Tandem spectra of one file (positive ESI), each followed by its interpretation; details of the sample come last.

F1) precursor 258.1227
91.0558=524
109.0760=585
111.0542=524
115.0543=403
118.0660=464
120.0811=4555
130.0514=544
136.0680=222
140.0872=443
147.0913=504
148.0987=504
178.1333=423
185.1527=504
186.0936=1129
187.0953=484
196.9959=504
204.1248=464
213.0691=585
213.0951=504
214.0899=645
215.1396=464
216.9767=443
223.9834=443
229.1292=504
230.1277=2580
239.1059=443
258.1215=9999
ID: Likely formula C14H15N3O2 ([M+H]+, ion C14H16N3O2+). This scan alone may not settle the call. (p = 0.77). Retention time: 2.0 min.
Annotated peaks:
- 258.1215 = C14H16N3O2+ precursor
- 230.1277 = C13H16N3O+
- 204.1248 = C12H16N2O+•
- 148.0987 = C9H12N2+•
- 147.0913 = C9H11N2+
- 130.0514 = C8H6N2+•
- 115.0543 = C9H7+
- 111.0542 = C5H7N2O+
- 109.0760 = C6H9N2+

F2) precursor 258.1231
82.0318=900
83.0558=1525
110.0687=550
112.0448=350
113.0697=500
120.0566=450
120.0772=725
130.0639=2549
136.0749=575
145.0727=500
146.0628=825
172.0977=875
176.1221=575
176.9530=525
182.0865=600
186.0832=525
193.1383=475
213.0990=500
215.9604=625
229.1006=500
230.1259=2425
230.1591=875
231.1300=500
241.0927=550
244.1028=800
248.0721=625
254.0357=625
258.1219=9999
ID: Likely formula C14H15N3O2 ([M+H]+, ion C14H16N3O2+). Retention time: 2.0 min.

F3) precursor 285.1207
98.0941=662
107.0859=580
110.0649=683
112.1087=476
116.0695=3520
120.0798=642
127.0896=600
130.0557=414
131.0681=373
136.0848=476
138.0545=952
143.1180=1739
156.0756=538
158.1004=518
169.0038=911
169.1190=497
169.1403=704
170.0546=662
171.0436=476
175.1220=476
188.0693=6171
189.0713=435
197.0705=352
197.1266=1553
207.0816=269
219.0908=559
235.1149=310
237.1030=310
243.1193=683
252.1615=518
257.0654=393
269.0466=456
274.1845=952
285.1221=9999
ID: Low-mass fragments fit 143.1180 C7H15N2O+, 116.0695 C5H10NO2+, 107.0859 C8H11+. No formula scored well. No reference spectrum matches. Retention time: 2.1 min.

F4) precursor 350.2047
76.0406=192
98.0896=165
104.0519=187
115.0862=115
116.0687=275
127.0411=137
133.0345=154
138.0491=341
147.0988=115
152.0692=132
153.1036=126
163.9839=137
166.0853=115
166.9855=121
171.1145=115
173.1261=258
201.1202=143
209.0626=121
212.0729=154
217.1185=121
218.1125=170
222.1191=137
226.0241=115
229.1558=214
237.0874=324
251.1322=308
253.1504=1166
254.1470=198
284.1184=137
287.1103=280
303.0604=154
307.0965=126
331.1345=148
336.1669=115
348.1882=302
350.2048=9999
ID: Tentative composition C16H29N3NaO4+. Retention time: 2.1 min.

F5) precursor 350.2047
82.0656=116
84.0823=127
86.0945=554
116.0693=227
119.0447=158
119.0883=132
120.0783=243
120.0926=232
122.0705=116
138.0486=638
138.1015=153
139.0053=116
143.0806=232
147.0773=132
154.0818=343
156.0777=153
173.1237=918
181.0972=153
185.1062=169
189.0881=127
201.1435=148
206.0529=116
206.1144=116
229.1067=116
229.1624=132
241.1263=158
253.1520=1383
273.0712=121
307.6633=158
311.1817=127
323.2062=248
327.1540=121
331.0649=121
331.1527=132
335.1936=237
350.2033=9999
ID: Low-mass fragments fit 116.0693 C5H10NO2+, 82.0656 C5H8N+. No formula scored well. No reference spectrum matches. Retention time: 2.1 min.

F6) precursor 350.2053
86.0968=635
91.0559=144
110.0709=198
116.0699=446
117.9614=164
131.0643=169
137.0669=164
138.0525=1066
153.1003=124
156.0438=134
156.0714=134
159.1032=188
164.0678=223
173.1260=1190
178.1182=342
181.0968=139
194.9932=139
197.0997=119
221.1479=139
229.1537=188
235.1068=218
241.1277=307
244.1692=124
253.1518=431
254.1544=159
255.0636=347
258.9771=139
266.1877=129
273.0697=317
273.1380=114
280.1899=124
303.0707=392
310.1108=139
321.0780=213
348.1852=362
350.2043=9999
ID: Tentative composition C18H28N3O4+. This scan alone may not settle the call. Retention time: 2.1 min.

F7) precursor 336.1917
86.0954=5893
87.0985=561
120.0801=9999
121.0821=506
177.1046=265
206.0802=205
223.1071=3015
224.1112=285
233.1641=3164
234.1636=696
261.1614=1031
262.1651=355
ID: Tentatively Leu-Phe-Gly, CC(C)CC(N)C(=O)NC(Cc1ccccc1)C(=O)NCC(=O)O or a related isomer (C17H25N3O4, [M+H]+). (p = 0.52). Retention time: 2.1 min.
Structure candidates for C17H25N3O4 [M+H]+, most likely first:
- Leu-Phe-Gly, CC(C)CC(N)C(=O)NC(Cc1ccccc1)C(=O)NCC(=O)O, p=38%
- Ile-Phe-Gly, CCC(C)C(N)C(=O)NC(Cc1ccccc1)C(=O)NCC(=O)O, p=7%
- something else, p=55%
Annotated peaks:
- 233.1641 = C14H21N2O+
- 223.1071 = C11H15N2O3+
- 86.0954 = C5H12N+

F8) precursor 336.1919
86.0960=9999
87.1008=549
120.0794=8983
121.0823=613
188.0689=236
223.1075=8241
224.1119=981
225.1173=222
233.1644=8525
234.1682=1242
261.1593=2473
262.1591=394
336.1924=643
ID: Tentatively Leu-Phe-Gly, CC(C)CC(N)C(=O)NC(Cc1ccccc1)C(=O)NCC(=O)O or a related isomer (C17H25N3O4, [M+H]+). (p = 0.52). Retention time: 2.1 min.
Structure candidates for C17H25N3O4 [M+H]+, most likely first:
- Leu-Phe-Gly, CC(C)CC(N)C(=O)NC(Cc1ccccc1)C(=O)NCC(=O)O, p=38%
- Ile-Phe-Gly, CCC(C)C(N)C(=O)NC(Cc1ccccc1)C(=O)NCC(=O)O, p=7%
- something else, p=55%
Annotated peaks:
- 336.1924 = C17H26N3O4+ precursor
- 261.1593 = C15H21N2O2+
- 233.1644 = C14H21N2O+
- 223.1075 = C11H15N2O3+
- 86.0960 = C5H12N+

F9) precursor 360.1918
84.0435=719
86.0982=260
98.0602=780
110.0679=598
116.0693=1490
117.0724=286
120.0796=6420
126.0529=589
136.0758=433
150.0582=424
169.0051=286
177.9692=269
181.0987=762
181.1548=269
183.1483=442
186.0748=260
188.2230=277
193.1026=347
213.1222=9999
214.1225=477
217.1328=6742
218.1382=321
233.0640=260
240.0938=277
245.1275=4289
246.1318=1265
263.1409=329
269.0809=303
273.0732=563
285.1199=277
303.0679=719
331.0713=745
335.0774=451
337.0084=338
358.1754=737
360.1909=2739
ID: Likely Phe-Pro-Pro, NC(Cc1ccccc1)C(=O)N1CCCC1C(=O)N1CCCC1C(=O)O or a close isomer (C19H25N3O4, [M+H]+). Class: Polypeptides. (p = 0.72). Retention time: 2.1 min.
Structure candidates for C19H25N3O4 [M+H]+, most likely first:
- Phe-Pro-Pro, NC(Cc1ccccc1)C(=O)N1CCCC1C(=O)N1CCCC1C(=O)O, p=72%
- something else, p=28%
Annotated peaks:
- 360.1909 = C19H26N3O4+ precursor
- 245.1275 = C14H17N2O2+
- 217.1328 = C13H17N2O+
- 214.1225 = C14H16NO+
- 213.1222 = C10H17N2O3+
- 183.1483 = C10H19N2O+
- 136.0758 = C8H10NO+
- 116.0693 = C5H10NO2+
- 98.0602 = C5H8NO+
- 84.0435 = C4H6NO+

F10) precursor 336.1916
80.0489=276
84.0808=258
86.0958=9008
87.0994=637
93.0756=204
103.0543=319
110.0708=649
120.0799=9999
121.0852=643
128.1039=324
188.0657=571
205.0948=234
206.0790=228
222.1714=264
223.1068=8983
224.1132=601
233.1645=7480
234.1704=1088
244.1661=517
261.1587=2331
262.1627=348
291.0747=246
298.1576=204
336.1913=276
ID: Tentatively Leu-Phe-Gly, CC(C)CC(N)C(=O)NC(Cc1ccccc1)C(=O)NCC(=O)O or a related isomer (C17H25N3O4, [M+H]+). (p = 0.52). Retention time: 2.1 min.
Structure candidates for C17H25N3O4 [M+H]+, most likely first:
- Leu-Phe-Gly, CC(C)CC(N)C(=O)NC(Cc1ccccc1)C(=O)NCC(=O)O, p=38%
- Ile-Phe-Gly, CCC(C)C(N)C(=O)NC(Cc1ccccc1)C(=O)NCC(=O)O, p=7%
- something else, p=55%
Annotated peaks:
- 336.1913 = C17H26N3O4+ precursor
- 261.1587 = C15H21N2O2+
- 233.1645 = C14H21N2O+
- 223.1068 = C11H15N2O3+
- 188.0657 = C6H10N3O4+
- 110.0708 = C5H8N3+
- 86.0958 = C5H12N+

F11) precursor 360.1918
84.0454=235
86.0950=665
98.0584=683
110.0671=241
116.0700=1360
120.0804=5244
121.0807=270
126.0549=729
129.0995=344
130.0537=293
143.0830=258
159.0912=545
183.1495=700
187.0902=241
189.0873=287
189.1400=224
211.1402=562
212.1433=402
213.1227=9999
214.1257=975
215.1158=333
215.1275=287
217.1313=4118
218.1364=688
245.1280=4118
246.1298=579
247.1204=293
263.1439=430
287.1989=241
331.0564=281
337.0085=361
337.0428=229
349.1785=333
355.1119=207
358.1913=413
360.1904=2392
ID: Likely Phe-Pro-Pro, NC(Cc1ccccc1)C(=O)N1CCCC1C(=O)N1CCCC1C(=O)O or a close isomer (C19H25N3O4, [M+H]+). (p = 0.73). Retention time: 2.1 min.
Structure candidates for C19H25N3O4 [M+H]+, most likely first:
- Phe-Pro-Pro, NC(Cc1ccccc1)C(=O)N1CCCC1C(=O)N1CCCC1C(=O)O, p=73%
- something else, p=27%
Annotated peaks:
- 360.1904 = C19H26N3O4+ precursor
- 245.1280 = C14H17N2O2+
- 217.1313 = C13H17N2O+
- 213.1227 = C10H17N2O3+
- 212.1433 = C15H18N+
- 183.1495 = C10H19N2O+
- 159.0912 = C10H11N2+
- 126.0549 = C6H8NO2+
- 116.0700 = C5H10NO2+
- 98.0584 = C5H8NO+
- 86.0950 = C5H12N+

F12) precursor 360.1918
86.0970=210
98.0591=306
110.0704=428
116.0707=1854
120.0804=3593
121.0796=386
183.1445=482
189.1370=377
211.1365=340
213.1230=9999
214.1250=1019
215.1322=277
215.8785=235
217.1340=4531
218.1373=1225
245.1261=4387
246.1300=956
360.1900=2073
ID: Likely Phe-Pro-Pro, NC(Cc1ccccc1)C(=O)N1CCCC1C(=O)N1CCCC1C(=O)O or a close isomer (C19H25N3O4, [M+H]+). (p = 0.73). Retention time: 2.1 min.
Structure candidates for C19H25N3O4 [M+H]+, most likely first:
- Phe-Pro-Pro, NC(Cc1ccccc1)C(=O)N1CCCC1C(=O)N1CCCC1C(=O)O, p=73%
- something else, p=27%
Annotated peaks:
- 360.1900 = C19H26N3O4+ precursor
- 245.1261 = C14H17N2O2+
- 217.1340 = C13H17N2O+
- 213.1230 = C10H17N2O3+
- 116.0707 = C5H10NO2+
- 110.0704 = C5H8N3+

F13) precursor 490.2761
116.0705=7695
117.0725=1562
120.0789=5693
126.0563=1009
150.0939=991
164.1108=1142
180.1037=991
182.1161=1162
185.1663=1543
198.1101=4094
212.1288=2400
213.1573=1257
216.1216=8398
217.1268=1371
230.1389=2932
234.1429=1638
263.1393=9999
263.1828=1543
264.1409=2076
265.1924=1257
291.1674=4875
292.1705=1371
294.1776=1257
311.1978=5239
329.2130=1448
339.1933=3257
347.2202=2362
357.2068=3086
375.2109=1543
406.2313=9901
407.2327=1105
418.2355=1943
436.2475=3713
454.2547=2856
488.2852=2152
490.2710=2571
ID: Tentative composition C22H40N3O9+. (p = 0.56). Retention time: 2.2 min.
Annotated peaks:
- 490.2710 = C22H40N3O9+ precursor
- 454.2547 = C22H36N3O7+
- 406.2313 = C21H32N3O5+
- 375.2109 = C17H31N2O7+
- 347.2202 = C21H31O4+
- 339.1933 = C20H25N3O2+•
- 311.1978 = C21H27O2+
- 265.1924 = C20H25+
- 263.1828 = C13H27O5+
- 263.1393 = C14H19N2O3+
- 234.1429 = C9H20N3O4+
- 230.1389 = C11H20NO4+
- 216.1216 = C10H18NO4+
- 213.1573 = C11H21N2O2+
- 212.1288 = C14H16N2+•
- 198.1101 = C10H16NO3+
- 182.1161 = C10H16NO2+
- 116.0705 = C5H10NO2+

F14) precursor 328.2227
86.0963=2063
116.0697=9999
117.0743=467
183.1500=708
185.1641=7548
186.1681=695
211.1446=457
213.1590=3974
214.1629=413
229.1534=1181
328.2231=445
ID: Tentatively Leu-Val-Pro, CC(C)CC(N)C(=O)NC(C(=O)N1CCCC1C(=O)O)C(C)C or a related isomer (C16H29N3O4, [M+H]+). (p = 0.52). Retention time: 2.2 min.
Structure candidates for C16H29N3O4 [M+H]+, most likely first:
- Ile-Val-Pro, CCC(C)C(N)C(=O)NC(C(=O)N1CCCC1C(=O)O)C(C)C, p=10%
- Val-Ile-Pro, CCC(C)C(NC(=O)C(N)C(C)C)C(=O)N1CCCC1C(=O)O, p=8%
- Leu-Val-Pro, CC(C)CC(N)C(=O)NC(C(=O)N1CCCC1C(=O)O)C(C)C, p=6%
- Val-Leu-Pro, CC(C)CC(NC(=O)C(N)C(C)C)C(=O)N1CCCC1C(=O)O, p=4%
- something else, p=72%
Annotated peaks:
- 328.2231 = C16H30N3O4+ precursor
- 229.1534 = C11H21N2O3+
- 213.1590 = C11H21N2O2+
- 211.1446 = C11H19N2O2+
- 185.1641 = C10H21N2O+
- 116.0697 = C5H10NO2+
- 86.0963 = C5H12N+

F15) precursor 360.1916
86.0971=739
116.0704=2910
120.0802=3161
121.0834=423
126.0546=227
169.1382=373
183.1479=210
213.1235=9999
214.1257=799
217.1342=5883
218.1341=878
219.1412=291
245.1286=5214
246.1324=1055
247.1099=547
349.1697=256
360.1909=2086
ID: Likely Phe-Pro-Pro, NC(Cc1ccccc1)C(=O)N1CCCC1C(=O)N1CCCC1C(=O)O or a close isomer (C19H25N3O4, [M+H]+). (p = 0.74). Retention time: 2.2 min.
Structure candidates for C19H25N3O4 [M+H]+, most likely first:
- Phe-Pro-Pro, NC(Cc1ccccc1)C(=O)N1CCCC1C(=O)N1CCCC1C(=O)O, p=74%
- something else, p=26%
Annotated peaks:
- 360.1909 = C19H26N3O4+ precursor
- 247.1099 = C18H15O+
- 245.1286 = C14H17N2O2+
- 213.1235 = C10H17N2O3+
- 116.0704 = C5H10NO2+
- 86.0971 = C5H12N+

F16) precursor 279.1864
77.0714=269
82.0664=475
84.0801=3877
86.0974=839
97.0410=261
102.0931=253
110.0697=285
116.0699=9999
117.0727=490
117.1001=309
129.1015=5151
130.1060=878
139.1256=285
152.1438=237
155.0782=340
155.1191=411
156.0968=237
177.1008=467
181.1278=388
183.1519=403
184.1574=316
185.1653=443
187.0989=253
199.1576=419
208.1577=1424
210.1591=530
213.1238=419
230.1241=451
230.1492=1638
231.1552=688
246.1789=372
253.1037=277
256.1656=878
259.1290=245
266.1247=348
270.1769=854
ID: Tentative composition C19H23N2+. This scan alone may not settle the call. Much of the strong signal is not assigned to this ion. Retention time: 2.2 min.

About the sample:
Study organism: Homo sapiens
Acquired on: maXis
Sample: setting: anaerobic; medium: tryptic soy broth; strain: Porphyromonas sp. W7784; extract: SPE, 100% methanol elution; material: culture supernatant; method: C18 reverse phase, positive ESI, maXis Impact HD
Data set: HMP cultures full set
